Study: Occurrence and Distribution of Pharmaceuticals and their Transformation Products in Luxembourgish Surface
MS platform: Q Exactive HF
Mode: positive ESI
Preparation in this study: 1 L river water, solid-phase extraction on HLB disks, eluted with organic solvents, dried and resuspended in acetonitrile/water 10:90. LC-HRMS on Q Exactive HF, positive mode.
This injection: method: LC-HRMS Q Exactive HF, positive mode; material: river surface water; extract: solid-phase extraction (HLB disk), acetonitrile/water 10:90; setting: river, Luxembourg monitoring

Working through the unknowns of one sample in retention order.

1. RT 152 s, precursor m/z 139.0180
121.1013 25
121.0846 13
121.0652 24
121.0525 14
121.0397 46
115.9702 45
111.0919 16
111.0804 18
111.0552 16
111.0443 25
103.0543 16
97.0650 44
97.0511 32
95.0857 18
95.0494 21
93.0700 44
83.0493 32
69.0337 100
No confident match or formula.

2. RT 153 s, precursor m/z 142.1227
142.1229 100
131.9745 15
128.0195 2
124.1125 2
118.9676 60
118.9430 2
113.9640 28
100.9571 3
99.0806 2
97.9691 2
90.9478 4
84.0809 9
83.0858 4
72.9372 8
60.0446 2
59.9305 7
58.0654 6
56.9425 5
Best ion formula, uncertain: C8H16NO+.

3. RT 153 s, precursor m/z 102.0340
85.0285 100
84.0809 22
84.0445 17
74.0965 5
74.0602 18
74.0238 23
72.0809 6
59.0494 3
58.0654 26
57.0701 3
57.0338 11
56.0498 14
No confident match or formula.
